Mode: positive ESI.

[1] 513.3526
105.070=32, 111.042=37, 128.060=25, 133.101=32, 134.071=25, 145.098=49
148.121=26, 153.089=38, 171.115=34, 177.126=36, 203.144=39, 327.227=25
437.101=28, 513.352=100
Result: Low-mass fragments fit 105.070 C8H9+. It comes off at 10.2 min.

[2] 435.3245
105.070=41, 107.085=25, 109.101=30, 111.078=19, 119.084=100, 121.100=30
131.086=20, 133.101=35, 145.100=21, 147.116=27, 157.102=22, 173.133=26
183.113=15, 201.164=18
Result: Ion formula probably C30H43O2+. It comes off at 9.9 min.
Peaks: 201.164 C15H21+ | 173.133 C13H17+ | 157.102 C12H13+ | 147.116 C11H15+ | 145.100 C11H13+ | 131.086 C10H11+ | 119.084 C9H11+ | 109.101 C8H13+ | 107.085 C8H11+ | 105.070 C8H9+

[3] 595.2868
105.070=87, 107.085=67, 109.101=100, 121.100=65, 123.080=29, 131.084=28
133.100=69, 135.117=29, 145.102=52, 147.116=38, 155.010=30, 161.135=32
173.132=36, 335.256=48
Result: Ranked ion formulas (unconfirmed): C32H44NaO9+ 0.13. Low-mass fragments fit 147.116 C11H15+, 145.102 C11H13+, 135.117 C10H15+, 109.101 C8H13+, 105.070 C8H9+. It comes off at 10.2 min.

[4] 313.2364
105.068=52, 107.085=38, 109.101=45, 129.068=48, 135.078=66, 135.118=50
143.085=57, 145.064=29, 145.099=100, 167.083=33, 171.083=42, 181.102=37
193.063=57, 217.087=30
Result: Ion formula probably C18H33O4+. This ion alone may not settle the call. Some main peaks are unassigned, so the spectrum may be mixed. It comes off at 10.0 min.

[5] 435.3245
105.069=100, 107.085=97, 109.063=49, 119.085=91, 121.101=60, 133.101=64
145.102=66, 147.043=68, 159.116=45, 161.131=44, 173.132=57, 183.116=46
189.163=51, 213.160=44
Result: Ion formula probably C30H43O2+. It comes off at 10.0 min.
Peaks: 189.163 C14H21+ | 183.116 C14H15+ | 173.132 C13H17+ | 161.131 C12H17+ | 159.116 C12H15+ | 147.043 C9H7O2+ | 145.102 C11H13+ | 119.085 C9H11+ | 107.085 C8H11+ | 105.069 C8H9+

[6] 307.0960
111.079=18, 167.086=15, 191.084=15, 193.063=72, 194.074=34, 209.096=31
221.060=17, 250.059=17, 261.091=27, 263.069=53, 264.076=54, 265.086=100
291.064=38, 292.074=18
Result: Ion C19H15O4+, likely [M+H]+ of C19H14O4; structure open. It comes off at 10.1 min.
Peaks: 291.064 C18H11O4+ loss of CH4 | 265.086 C17H13O3+ loss of C2H2O | 263.069 C17H11O3+ loss of C2H4O | 261.091 C18H13O2+ loss of CH2O2 | 221.060 C15H9O2+ loss of C4H6O2 | 209.096 C15H13O+ loss of C4H2O3 | 193.063 C14H9O+ | 191.084 C15H11+ | 167.086 C13H11+
Ranked candidates for C19H14O4 [M+H]+: CC12C=CC(O)c3coc(c31)C(=O)c1c2ccc2c1CCC2=O, p=18% | 1,6,6-trimethylnaphtho[1,2-g][1]benzofuran-7,10,11-trione, Cc1coc2c1C(=O)C(=O)c1c-2ccc2c1C=CC(=O)C2(C)C, p=12% | something else, p=70%

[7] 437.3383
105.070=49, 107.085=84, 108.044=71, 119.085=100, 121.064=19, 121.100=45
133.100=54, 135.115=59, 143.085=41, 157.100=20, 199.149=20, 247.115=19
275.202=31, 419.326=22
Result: Ranked ion formulas (unconfirmed): C25H45N2O4+ 0.75. The first would be C25H44N2O4 as [M+H]+. If C25H45N2O4+: assigned ions: 419.326 C25H43N2O3+, 275.202 C18H27O2+, 199.149 C15H19+, 157.100 C12H13+, 143.085 C11H11+, 121.064 C8H9O+, 119.085 C9H11+, 108.044 C6H6NO+, 107.085 C8H11+, 105.070 C8H9+. Neutral losses: H2O to 419.326. It comes off at 10.1 min.

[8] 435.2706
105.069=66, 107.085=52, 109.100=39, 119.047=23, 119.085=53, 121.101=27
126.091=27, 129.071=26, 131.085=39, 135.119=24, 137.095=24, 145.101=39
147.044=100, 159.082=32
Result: Low-mass fragments fit 145.101 C11H13+, 131.085 C10H11+, 119.085 C9H11+, 107.085 C8H11+, 105.069 C8H9+. It comes off at 10.0 min.

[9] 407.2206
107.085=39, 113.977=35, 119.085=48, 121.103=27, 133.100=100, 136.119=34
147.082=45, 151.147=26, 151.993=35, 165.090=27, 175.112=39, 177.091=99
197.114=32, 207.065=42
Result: Low-mass fragments fit 151.147 C11H19+, 119.085 C9H11+, 107.085 C8H11+. It comes off at 9.9 min.

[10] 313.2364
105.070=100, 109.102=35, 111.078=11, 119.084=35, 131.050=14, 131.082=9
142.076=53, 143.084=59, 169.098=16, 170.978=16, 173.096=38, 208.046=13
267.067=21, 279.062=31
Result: Ion formula probably C18H33O4+. This ion alone may not settle the call. It comes off at 10.0 min.
Peaks: 143.084 C11H11+ | 119.084 C9H11+ | 109.102 C8H13+ | 105.070 C8H9+

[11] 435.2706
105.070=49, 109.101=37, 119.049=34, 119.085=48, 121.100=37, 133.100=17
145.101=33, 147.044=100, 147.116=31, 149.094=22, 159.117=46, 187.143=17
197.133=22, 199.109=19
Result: Low-mass fragments fit 159.117 C12H15+, 147.116 C11H15+, 145.101 C11H13+, 109.101 C8H13+, 105.070 C8H9+. It comes off at 10.0 min.

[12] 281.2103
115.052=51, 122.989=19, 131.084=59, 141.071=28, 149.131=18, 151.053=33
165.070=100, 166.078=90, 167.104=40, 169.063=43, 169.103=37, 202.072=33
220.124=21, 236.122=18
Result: Ion formula probably C17H29O3+. This scan alone may not settle the call. Some main peaks are unassigned, so the spectrum may be mixed. It comes off at 9.9 min.

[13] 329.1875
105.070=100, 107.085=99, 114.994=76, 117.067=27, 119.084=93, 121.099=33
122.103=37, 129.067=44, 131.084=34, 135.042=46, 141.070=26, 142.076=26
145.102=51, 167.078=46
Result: Low-mass fragments fit 145.102 C11H13+, 141.070 C11H9+, 105.070 C8H9+. It comes off at 10.1 min.

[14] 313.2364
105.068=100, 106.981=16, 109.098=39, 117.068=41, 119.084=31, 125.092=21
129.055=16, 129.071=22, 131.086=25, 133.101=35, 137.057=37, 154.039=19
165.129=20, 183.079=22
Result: Ion formula probably C18H33O4+. This ion alone may not settle the call. It comes off at 10.0 min.
Peaks: 131.086 C10H11+ | 129.055 C6H9O3+ | 119.084 C9H11+ | 117.068 C9H9+ | 105.068 C8H9+

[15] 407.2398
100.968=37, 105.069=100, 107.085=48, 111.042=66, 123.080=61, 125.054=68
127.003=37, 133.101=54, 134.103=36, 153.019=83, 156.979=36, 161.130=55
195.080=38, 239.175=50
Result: Low-mass fragments fit 105.069 C8H9+. It comes off at 10.1 min.

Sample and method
Source: Oldenlandia diffusa
Acquired on: 6545 Q-TOF LC/MS
Preparation in this study: 50% ethanol extract; LC-Q-TOF (Agilent 6545), positive ion mode, data-dependent acquisition.
Extract: 50% ethanol
Material: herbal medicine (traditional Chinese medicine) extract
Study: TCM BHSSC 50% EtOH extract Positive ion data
